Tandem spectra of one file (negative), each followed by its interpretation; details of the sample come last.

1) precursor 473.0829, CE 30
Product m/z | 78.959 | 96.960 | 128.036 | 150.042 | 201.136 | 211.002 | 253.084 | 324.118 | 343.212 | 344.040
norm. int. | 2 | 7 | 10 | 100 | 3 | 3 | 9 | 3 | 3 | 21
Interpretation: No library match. No formula scored well. Precursor loses C5H7NO3 to 344.040. Low-mass fragments fit 128.036 C5H6NO3-. RT = 59 s

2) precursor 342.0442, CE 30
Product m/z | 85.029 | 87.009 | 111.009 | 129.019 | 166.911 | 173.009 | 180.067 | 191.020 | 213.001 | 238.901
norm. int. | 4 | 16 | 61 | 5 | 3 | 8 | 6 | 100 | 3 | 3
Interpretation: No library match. No formula scored well. Low-mass fragments fit 173.009 C6H5O6-, 111.009 C5H3O3-, 87.009 C3H3O3-. RT = 59 s

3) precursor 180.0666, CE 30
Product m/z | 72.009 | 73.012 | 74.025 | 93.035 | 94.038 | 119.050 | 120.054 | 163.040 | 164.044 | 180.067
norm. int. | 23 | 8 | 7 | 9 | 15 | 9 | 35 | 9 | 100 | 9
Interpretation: Composition C9H10NO3-; not identified further. May be an in-source fragment. Some main peaks are unassigned, so the spectrum may be mixed. RT = 65 s

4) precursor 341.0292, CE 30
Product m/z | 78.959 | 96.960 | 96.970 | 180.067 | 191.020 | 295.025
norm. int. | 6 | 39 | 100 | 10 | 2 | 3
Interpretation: Likely inorganic or metal-containing ion. A better scan would help confirm this. The spectrum may be mixed. RT = 61 s

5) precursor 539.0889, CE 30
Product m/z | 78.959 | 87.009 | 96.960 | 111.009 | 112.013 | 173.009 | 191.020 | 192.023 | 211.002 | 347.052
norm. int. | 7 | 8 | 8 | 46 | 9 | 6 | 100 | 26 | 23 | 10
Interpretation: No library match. No formula scored well. Low-mass fragments fit 173.009 C6H5O6-, 111.009 C5H3O3-, 87.009 C3H3O3-. RT = 59 s

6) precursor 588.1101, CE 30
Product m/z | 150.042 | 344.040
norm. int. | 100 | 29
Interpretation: Ion C19H23N7O13P-, likely [M-H]- of C19H24N7O13P; structure open. Class: Purine nucleotides. RT = 61 s.
Structure candidates for C19H24N7O13P [M-H]-, most likely first: N=c1nc(O)c2ncn(C3OC(COP(=O)(O)OC4C(O)C(CO)OC4n4ccc(O)nc4=O)C(O)C3O)c2[nH]1 0.15; Nc1nc2c(ncn2C2OC(CO)C(OP(=O)(O)OCC3OC(n4ccc(=O)[nH]c4=O)C(O)C3O)C2O)c(=O)[nH]1 0.10; Nc1nc2c(ncn2C2OC(COP(=O)(O)OC3C(CO)OC(n4ccc(=O)[nH]c4=O)C3O)C(O)C2O)c(=O)[nH]1 0.05; none of these 0.70
Peak assignments: 150.042 C5H4N5O-; 344.040 C10H11N5O7P-

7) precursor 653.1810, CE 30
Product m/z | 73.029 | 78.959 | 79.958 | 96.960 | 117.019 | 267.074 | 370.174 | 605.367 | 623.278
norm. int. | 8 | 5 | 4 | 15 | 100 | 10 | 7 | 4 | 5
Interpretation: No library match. No formula scored well. Low-mass fragments fit 117.019 C4H5O4-, 73.029 C3H5O2-. RT = 68 s

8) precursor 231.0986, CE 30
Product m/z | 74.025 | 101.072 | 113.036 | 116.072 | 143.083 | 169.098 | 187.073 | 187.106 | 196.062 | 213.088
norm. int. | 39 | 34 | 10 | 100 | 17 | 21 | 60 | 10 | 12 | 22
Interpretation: [M-H]- of C9H16N2O5; probably Aspartyl-Valine, CC(C)C(NC(=O)C(N)CC(=O)O)C(=O)O or a near isomer. RT = 69 s.
Structure candidates for C9H16N2O5 [M-H]-, most likely first: Aspartyl-Valine, CC(C)C(NC(=O)C(N)CC(=O)O)C(=O)O 0.72; none of these 0.28
Peak assignments: 74.025 C2H4NO2-; 101.072 C4H9N2O-; 113.036 C4H5N2O2-; 116.072 C5H10NO2-; 143.083 C6H11N2O2- (loss of C3H4O3); 169.098 C8H13N2O2- (loss of CH2O3); 187.073 C7H11N2O4- (loss of C2H4O); 196.062 C9H10NO4- (loss of H2O + NH3); 213.088 C9H13N2O4- (loss of H2O)

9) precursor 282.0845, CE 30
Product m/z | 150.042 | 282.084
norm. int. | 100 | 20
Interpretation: [M-H]- of C10H13N5O5; best candidate, uncertain: Guanosine, Nc1nc2c(ncn2C2OC(CO)C(O)C2O)c(=O)[nH]1. RT = 67 s.
Structure candidates for C10H13N5O5 [M-H]-, most likely first: Guanosine, Nc1nc2c(ncn2C2OC(CO)C(O)C2O)c(=O)[nH]1 0.65; Crotonoside, Nc1nc(O)nc2c1ncn2C1OC(CO)C(O)C1O 0.06; none of these 0.29
Peak assignments: 150.042 C5H4N5O-; 282.084 C10H12N5O5- precursor

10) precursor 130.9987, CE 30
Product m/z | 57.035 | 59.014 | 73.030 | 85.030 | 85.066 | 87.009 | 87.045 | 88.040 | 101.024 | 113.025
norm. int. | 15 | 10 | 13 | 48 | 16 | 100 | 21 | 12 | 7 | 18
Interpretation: Ion C4H3O5-, likely [M-H]- of C4H4O5; structure open. RT = 58 s

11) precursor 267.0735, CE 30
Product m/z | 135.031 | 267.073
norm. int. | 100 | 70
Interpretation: Ion C10H11N4O5-, likely [M-H]- of C10H12N4O5; structure open. A better scan would help confirm this. RT = 67 s.
Structure candidates for C10H12N4O5 [M-H]-, most likely first: Inosine, O=c1nc[nH]c2c1ncn2C1OC(CO)C(O)C1O 0.14; Allopurinol riboside, OCC1OC(n2ncc3c(O)ncnc32)C(O)C1O 0.14; 2-(6-hydroxypurin-9-yl)oxane-3,4,5-triol, Oc1ncnc2c1ncn2C1OCC(O)C(O)C1O 0.03; none of these 0.69
Peak assignments: 135.031 C5H3N4O-; 267.073 C10H11N4O5- precursor

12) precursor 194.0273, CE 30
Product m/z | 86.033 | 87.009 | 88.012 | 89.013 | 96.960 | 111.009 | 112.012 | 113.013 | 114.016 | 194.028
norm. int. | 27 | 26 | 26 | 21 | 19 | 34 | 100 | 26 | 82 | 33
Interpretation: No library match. No formula scored well. RT = 58 s

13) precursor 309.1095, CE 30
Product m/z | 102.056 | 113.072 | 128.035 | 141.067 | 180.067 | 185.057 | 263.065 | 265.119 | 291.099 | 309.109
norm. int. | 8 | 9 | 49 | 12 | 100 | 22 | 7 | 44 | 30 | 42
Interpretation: [M-H]- of C14H18N2O6; probably tyrosylglutamic acid, NC(Cc1ccc(O)cc1)C(=O)NC(CCC(=O)O)C(=O)O or a near isomer. Class: Carboxylic acids and derivatives. RT = 67 s.
Structure candidates for C14H18N2O6 [M-H]-, most likely first: tyrosylglutamic acid, NC(Cc1ccc(O)cc1)C(=O)NC(CCC(=O)O)C(=O)O 0.74; none of these 0.26
Peak assignments: 102.056 C4H8NO2-; 113.072 C5H9N2O-; 128.035 C5H6NO3-; 141.067 C6H9N2O2-; 180.067 C9H10NO3-; 185.057 C7H9N2O4-; 265.119 C13H17N2O4- (loss of CO2); 291.099 C14H15N2O5- (loss of H2O); 309.109 C14H17N2O6- precursor

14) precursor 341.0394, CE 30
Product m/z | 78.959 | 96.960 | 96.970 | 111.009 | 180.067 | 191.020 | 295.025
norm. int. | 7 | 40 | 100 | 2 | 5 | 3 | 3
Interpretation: Likely inorganic or metal-containing ion. The spectrum may be mixed. RT = 61 s

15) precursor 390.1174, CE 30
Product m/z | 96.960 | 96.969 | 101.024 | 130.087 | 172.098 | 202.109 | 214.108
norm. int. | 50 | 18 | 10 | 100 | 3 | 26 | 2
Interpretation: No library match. No formula scored well. Low-mass fragments fit 130.087 C6H12NO2-, 101.024 C4H5O3-. RT = 70 s

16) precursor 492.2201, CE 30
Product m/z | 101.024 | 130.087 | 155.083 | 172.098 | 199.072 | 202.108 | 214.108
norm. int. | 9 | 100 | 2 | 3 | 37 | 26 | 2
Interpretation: Ion C20H34N3O11-, likely [M-H]- of C20H35N3O11; structure open. RT = 70 s.
Peak assignments: 101.024 C4H5O3-; 130.087 C6H12NO2-; 199.072 C8H11N2O4-; 202.108 C9H16NO4-

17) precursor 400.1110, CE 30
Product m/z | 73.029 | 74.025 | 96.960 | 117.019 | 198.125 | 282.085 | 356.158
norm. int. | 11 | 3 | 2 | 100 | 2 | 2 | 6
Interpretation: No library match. No formula scored well. Low-mass fragments fit 117.019 C4H5O4-, 73.029 C3H5O2-. RT = 67 s

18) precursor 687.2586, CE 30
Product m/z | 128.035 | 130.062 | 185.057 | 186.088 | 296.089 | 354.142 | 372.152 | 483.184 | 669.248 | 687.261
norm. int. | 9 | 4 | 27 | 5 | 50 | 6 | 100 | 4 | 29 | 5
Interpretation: Ion C26H39N8O14-, likely [M-H]- of C26H40N8O14; structure open. RT = 64 s.
Peak assignments: 128.035 C5H6NO3-; 130.062 C4H8N3O2-; 185.057 C7H9N2O4-; 186.088 C7H12N3O3-; 296.089 C12H14N3O6-; 669.248 C26H37N8O13- (loss of H2O); 687.261 C26H39N8O14- precursor

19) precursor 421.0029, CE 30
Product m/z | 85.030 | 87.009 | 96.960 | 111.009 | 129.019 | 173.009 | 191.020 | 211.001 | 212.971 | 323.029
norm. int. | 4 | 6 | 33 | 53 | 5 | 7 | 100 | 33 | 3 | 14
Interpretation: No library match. No formula scored well. Low-mass fragments fit 173.009 C6H5O6-, 111.009 C5H3O3-, 87.009 C3H3O3-. RT = 58 s

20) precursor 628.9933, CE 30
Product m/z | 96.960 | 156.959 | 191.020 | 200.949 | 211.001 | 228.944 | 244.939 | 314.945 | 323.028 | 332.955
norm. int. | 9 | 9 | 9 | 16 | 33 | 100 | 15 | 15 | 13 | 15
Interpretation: Likely inorganic or metal-containing ion. RT = 58 s

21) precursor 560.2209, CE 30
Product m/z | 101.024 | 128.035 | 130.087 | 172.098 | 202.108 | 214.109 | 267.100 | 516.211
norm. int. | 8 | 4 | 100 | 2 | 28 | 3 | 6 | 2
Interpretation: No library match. No formula scored well. Low-mass fragments fit 130.087 C6H12NO2-, 101.024 C4H5O3-. RT = 69 s

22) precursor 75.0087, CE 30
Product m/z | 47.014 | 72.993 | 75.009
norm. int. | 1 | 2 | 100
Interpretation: Composition C2H3O3-; not identified further. May be an in-source fragment. RT = 69 s

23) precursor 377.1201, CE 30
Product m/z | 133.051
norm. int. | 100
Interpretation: Likely N-acetyl-dl-glutamic acid, CC(=O)NC(CCC(=O)O)C(=O)O (C7H11NO5, [2M-H]-). This ion alone may not settle the call. RT = 61 s.
Peak assignments: 133.051 C5H9O4-

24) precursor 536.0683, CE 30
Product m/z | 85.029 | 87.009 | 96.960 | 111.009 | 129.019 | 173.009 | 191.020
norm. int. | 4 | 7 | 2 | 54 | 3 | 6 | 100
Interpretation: Ion C16H19N5O14P-, likely [M-H]- of C16H20N5O14P; structure open. RT = 58 s.
Structure candidates for C16H20N5O14P [M-H]-, most likely first: Nc1nc2c(ncn2C2OC(COP(=O)(O)OC(=O)CC(O)(CC(=O)O)C(=O)O)C(O)C2O)c(=O)[nH]1 (in silico) 0.16; none of these 0.84
Peak assignments: 87.009 C3H3O3-; 111.009 C5H3O3-; 173.009 C6H5O6-; 191.020 C6H7O7-

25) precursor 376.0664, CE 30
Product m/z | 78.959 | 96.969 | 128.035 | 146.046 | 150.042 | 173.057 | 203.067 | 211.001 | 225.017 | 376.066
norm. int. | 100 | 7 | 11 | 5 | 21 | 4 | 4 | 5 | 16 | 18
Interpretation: Tentatively COC1C(COP(=O)(O)O)OC(n2cnc3c(=O)[nH]c(N)nc32)C1O or a related isomer (C11H16N5O8P, [M-H]-). RT = 65 s.
Peak assignments: 78.959 O3P-; 96.969 H2O4P-; 128.035 C5H6NO3-; 146.046 C5H8NO4-; 150.042 C5H4N5O-; 211.001 C5H8O7P-; 225.017 C6H10O7P-; 376.066 C11H15N5O8P- precursor

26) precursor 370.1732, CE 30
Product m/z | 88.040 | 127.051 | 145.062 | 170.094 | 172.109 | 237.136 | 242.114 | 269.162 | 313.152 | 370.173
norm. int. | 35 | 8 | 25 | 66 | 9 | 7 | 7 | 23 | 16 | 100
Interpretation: Tentatively CC(NC(=O)CNC(=O)C(C)NC(=O)C1CCCN1C(=O)CN)C(=O)O or a related isomer (C15H25N5O6, [M-H]-). Class: Polypeptides. RT = 67 s.
Structure candidates for C15H25N5O6 [M-H]-, most likely first: CC(NC(=O)CNC(=O)C(C)NC(=O)C1CCCN1C(=O)CN)C(=O)O 0.51; none of these 0.49
Peak assignments: 88.040 C3H6NO2-; 127.051 C5H7N2O2-; 145.062 C5H9N2O3-; 170.094 C7H12N3O2-; 172.109 C7H14N3O2-; 237.136 C11H17N4O2-; 242.114 C10H16N3O4-; 269.162 C12H21N4O3-; 313.152 C13H21N4O5- (loss of C2H3NO); 370.173 C15H24N5O6- precursor

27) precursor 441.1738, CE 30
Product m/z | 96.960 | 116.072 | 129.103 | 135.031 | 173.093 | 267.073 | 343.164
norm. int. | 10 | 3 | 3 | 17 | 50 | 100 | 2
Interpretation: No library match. Formula candidates: C17H25N6O8- 0.33. Low-mass fragments fit 173.093 C7H13N2O3-, 135.031 C5H3N4O-. RT = 68 s

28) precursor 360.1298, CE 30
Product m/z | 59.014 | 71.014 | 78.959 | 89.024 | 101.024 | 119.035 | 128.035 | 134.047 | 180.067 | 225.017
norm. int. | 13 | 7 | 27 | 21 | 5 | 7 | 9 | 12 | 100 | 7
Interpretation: Ion formula probably C15H22NO9-. This ion alone may not settle the call. RT = 65 s.
Peak assignments: 59.014 C2H3O2-; 71.014 C3H3O2-; 89.024 C3H5O3-; 101.024 C4H5O3-; 119.035 C4H7O4-; 128.035 C5H6NO3-; 180.067 C9H10NO3-

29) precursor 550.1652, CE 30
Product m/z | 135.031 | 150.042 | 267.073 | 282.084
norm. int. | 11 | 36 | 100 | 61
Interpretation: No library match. Formula candidates: C19H28N5O14- 0.13. Low-mass fragments fit 135.031 C5H3N4O-. RT = 68 s

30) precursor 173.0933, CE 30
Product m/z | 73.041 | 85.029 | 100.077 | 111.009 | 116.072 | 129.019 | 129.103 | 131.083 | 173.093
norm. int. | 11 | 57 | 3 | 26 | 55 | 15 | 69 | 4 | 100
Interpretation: Tentatively Gly-Val, CC(C)C(NC(=O)CN)C(=O)O or a related isomer (C7H14N2O3, [M-H]-). The spectrum may be mixed. RT = 67 s.
Structure candidates for C7H14N2O3 [M-H]-, most likely first: Gly-Val, CC(C)C(NC(=O)CN)C(=O)O 0.67; Glycylnorvaline, CCCC(NC(=O)CN)C(=O)O 0.04; none of these 0.29
Peak assignments: 73.041 C2H5N2O-; 85.029 C4H5O2- (loss of C3H8N2O); 116.072 C5H10NO2- (loss of C2H3NO); 129.103 C6H13N2O- (loss of CO2); 131.083 C5H11N2O2- (loss of C2H2O); 173.093 C7H13N2O3- precursor

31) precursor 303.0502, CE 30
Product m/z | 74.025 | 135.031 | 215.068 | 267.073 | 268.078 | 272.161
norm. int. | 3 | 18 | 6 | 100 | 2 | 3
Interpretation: Likely Inosine, O=c1nc[nH]c2c1ncn2C1OC(CO)C(O)C1O (C10H12N4O5, [M+Cl]-). RT = 68 s.
Structure candidates for C10H12N4O5 [M+Cl]-, most likely first: Inosine, O=c1nc[nH]c2c1ncn2C1OC(CO)C(O)C1O 0.75; none of these 0.25
Peak assignments: 135.031 C5H3N4O- (piece *n1cnc2c(=O)nc[nH]c21); 215.068 C8H11N2O5- (loss of C2HClN2); 267.073 C10H11N4O5- (loss of HCl)

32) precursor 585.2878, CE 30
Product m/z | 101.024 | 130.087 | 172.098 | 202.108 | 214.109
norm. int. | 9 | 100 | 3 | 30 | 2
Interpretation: Ion formula probably C24H45N2O14-. RT = 70 s.
Structure candidates for C12H23NO7 [2M-H]-, most likely first: CC(C)CC(N)C(=O)OCC(=O)C(O)C(O)C(O)CO 0.11; CC(C)CC(NCC(=O)C(O)C(O)C(O)CO)C(=O)O 0.03; CCC(C)C(N)C(=O)OCC(=O)C(O)C(O)C(O)CO (in silico) 0.03; none of these 0.83
Peak assignments: 101.024 C4H5O3-; 130.087 C6H12NO2-; 202.108 C9H16NO4-

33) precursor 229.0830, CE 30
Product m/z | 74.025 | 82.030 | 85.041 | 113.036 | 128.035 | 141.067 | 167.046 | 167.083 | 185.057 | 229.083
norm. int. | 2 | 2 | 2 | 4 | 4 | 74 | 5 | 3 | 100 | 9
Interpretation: [M-H]- of C9H14N2O5; probably CC(O)C(NC(=O)C1CCC(=O)N1)C(=O)O or a near isomer. RT = 64 s.
Structure candidates for C9H14N2O5 [M-H]-, most likely first: CC(O)C(NC(=O)C1CCC(=O)N1)C(=O)O 0.73; none of these 0.27
Peak assignments: 128.035 C5H6NO3-; 141.067 C6H9N2O2- (loss of C3H4O3); 167.046 C7H7N2O3- (loss of C2H6O2); 185.057 C7H9N2O4- (loss of C2H4O); 229.083 C9H13N2O5- precursor

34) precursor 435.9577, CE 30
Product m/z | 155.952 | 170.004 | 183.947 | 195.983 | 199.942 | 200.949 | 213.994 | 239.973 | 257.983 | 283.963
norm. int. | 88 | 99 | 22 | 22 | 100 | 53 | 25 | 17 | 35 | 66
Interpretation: Likely inorganic or metal-containing ion. RT = 58 s

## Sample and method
Source: Lacticaseibacillus casei
Mass spectrometer: Thermo Orbitrap Exploris 120
Time: 2 hours
Treatment: hydrogen peroxide oxidative stress
Medium: MRS
Material: bacterial cells
Dose: 1.5 mM
Genotype: evolved strain
Method: negative ion mode, reversed phase
Title: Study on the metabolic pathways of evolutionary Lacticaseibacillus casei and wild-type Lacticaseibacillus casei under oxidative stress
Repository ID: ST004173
